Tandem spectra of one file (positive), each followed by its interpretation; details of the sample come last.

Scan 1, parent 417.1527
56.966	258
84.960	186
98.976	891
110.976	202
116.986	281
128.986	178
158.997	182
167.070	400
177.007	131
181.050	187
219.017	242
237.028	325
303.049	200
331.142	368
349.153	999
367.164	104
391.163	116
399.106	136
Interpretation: Likely calcium adduct ion: CaC13H31NO11+. Collision energy 27.5.

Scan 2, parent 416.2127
70.066	36
72.082	69
84.081	26
85.029	40	C4H5O2+
86.097	68
87.045	999	C4H7O2+
137.024	45	C7H5O3+
237.133	124	C10H21O6+
Interpretation: Best ion formula, uncertain: C16H34NO11+. Collision energy 27.5.
Possible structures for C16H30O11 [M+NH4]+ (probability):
- CCCCOC1OC(CO)C(OC2OC(CO)C(O)C(O)C2O)C(O)C1O, p=0.04
- CC(C)(C)OC1OC(CO)C(O)C(OC2OC(CO)C(O)C(O)C2O)C1O, p=0.04
- CC(C)(C)OC1OC(CO)C(OC2OC(CO)C(O)C(O)C2O)C(O)C1O, p=0.03
- other, p=0.89

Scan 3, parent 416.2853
59.050	999	C3H7O+
89.060	51	C4H9O2+
103.076	807	C5H11O2+
119.049	45	C8H7O+
121.029	127	C7H5O2+
133.086	34
137.023	27
147.044	133	C9H7O2+
147.102	296	C7H15O3+
163.039	38
247.060	50
265.070	52
273.039	35
353.100	30
367.118	40
371.112	193
399.107	219
416.286	64	C18H42NO9+ precursor
Interpretation: Likely formula C18H38O9 ([M+NH4]+, ion C18H42NO9+). Likely class: Organooxygen compounds. Collision energy 27.5.
Possible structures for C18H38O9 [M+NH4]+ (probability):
- COCCOCCOCCOCCOCCOCCOCCOCCOC, p=0.48
- COCCOCCOCCOCCOCCOCCCOCCOCCO, p=0.05
- other, p=0.47

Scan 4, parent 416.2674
57.071	392	C4H9+
71.086	233	C5H11+
81.071	46	C6H9+
85.102	170	C6H13+
89.060	999	C4H9O2+
91.055	66	C7H7+
93.070	62	C7H9+
105.070	61	C8H9+
107.071	60	C4H11O3+
109.101	53	C8H13+
119.086	439	C9H11+
120.089	284
133.086	258	C6H13O3+
151.096	808	C6H15O4+
171.117	56	C13H15+
319.284	869	C18H39O4+ (H3NO3S lost)
Interpretation: Tentatively 2-[2-(2-dodecoxyethoxy)ethoxy]ethyl hydrogen sulfate, CCCCCCCCCCCCOCCOCCOCCOS(=O)(=O)O or a related isomer (C18H38O7S, [M+NH4]+). Likely class: Organic sulfuric acids and derivatives. Collision energy 27.5.
Possible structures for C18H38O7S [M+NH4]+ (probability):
- 2-[2-(2-dodecoxyethoxy)ethoxy]ethyl hydrogen sulfate, CCCCCCCCCCCCOCCOCCOCCOS(=O)(=O)O, p=0.67
- other, p=0.33

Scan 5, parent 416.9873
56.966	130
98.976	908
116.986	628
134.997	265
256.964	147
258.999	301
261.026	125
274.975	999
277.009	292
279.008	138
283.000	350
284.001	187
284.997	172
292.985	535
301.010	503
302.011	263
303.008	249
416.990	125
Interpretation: Likely calcium adduct ion: CaC15H9N2O10+. Collision energy 27.5.

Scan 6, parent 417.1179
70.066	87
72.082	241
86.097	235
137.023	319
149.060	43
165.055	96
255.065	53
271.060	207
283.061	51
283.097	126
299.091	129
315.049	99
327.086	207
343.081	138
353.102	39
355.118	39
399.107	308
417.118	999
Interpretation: Precursor loses H2O to 399.107, CH2O2 + H2O to 353.102, C6H10O4 to 271.060, C6H10O5 to 255.065. Low-mass fragments fit 86.097 C5H12N+. Possible markers: 86.097 (leucine or isoleucine immonium). Formula: undetermined. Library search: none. Collision energy 27.5.

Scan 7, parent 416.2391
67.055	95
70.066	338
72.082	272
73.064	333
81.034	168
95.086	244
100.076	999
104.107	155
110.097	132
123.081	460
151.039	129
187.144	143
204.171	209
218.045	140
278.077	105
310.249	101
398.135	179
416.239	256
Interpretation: Low-mass fragments fit 123.081 C8H11O+, 110.097 C7H12N+, 104.107 C5H14NO+, 100.076 C5H10NO+, 95.086 C7H11+, 81.034 C5H5O+. Possible markers: 104.107 (choline). Formula: undetermined. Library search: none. Collision energy 27.5.

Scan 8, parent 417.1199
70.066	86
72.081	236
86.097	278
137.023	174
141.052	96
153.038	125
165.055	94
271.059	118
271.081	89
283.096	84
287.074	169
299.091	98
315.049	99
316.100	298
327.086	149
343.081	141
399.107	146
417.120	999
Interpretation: Low-mass fragments fit 86.097 C5H12N+. Possible markers: 86.097 (leucine or isoleucine immonium). Formula: undetermined. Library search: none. Collision energy 27.5.

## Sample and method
Species named by the depositors: Scutellaria barbata
Instrument: Q Exactive
Title: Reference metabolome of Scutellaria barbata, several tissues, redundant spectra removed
